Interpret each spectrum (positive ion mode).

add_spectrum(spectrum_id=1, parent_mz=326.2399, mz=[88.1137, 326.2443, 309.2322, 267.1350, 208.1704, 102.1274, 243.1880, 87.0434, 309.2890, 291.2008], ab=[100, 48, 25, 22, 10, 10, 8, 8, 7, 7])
Low-mass fragments fit 102.1274 C6H16N+, 87.0434 C4H7O2+. RT 296 s.

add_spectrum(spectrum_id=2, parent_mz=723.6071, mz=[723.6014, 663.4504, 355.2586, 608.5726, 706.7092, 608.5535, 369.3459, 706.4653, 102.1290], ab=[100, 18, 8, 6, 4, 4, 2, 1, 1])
Tentative composition C49H80NaO2+. This ion alone may not settle the call. RT 650 s.

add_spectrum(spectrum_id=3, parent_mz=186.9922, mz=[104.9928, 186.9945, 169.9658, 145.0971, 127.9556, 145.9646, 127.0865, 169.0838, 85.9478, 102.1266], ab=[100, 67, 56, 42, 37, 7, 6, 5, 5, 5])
Neutral losses: NH3 to 169.9658. RT 686 s.

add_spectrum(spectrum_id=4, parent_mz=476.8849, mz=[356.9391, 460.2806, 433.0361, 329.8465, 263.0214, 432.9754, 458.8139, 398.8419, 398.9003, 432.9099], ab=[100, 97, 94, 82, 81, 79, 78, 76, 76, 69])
Likely inorganic or metal-containing ion. Confidence 0.65. RT 840 s.

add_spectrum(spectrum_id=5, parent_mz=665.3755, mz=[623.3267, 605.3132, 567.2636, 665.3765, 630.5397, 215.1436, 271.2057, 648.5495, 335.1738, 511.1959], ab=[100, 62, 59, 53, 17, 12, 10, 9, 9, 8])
Ranked ion formulas (unconfirmed): C36H59O7P2+ (83% of fragment height). RT 439 s.

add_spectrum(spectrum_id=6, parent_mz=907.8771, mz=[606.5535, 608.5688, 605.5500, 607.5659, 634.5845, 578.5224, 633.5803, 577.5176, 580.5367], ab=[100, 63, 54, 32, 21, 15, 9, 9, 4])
Tentative composition C57H115N2O5+. This ion alone may not settle the call. RT 661 s.

add_spectrum(spectrum_id=7, parent_mz=776.6512, mz=[776.6483, 579.5350, 720.5551, 184.0730, 716.4806, 716.4535, 759.6254, 479.3683, 479.3988, 477.3542], ab=[100, 25, 13, 11, 2, 1, 1, 1, 1, 1], annotation=["C44H91NO7P+ (precursor)", "C37H71O4+", "", "C5H15NO4P+", "", "", "C44H88O7P+ (NH3 lost)", "", "", ""])
Tentatively the lipid PC O-36:0 (C44H90NO7P, [M+H]+). This scan alone may not settle the call. Confidence 0.70. RT 481 s.

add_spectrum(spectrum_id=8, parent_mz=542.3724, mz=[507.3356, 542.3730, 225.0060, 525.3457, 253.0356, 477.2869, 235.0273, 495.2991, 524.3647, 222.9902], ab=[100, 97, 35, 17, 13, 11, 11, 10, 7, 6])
Ranked ion formulas (unconfirmed): C26H56NO8S+ (73% of fragment height). Neutral losses: NH3 to 525.3457, H2O + NH3 to 507.3356. RT 809 s.

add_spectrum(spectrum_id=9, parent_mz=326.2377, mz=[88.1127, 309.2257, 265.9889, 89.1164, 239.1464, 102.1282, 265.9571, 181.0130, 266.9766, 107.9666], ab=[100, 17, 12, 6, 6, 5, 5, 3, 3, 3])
Low-mass fragments fit 102.1282 C6H16N+, 88.1127 C5H14N+. RT 1033 s.

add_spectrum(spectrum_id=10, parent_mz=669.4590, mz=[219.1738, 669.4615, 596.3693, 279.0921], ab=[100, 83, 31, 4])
Ranked ion formulas (unconfirmed): C36H66N2O7P+ (91% of fragment height). RT 242 s.

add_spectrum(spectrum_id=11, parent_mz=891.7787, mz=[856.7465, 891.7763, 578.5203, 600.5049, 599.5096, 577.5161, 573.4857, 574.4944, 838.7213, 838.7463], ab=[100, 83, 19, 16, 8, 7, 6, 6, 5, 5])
Tentative composition C55H104NO7+. What was isolated is the M+1 isotope of that ion. RT 557 s.

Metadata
Organism or sample type: Homo sapiens
Material: plasma
Method: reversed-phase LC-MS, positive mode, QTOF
Clinical group: scleroderma with PAH
Treatment: peak exercise
Project: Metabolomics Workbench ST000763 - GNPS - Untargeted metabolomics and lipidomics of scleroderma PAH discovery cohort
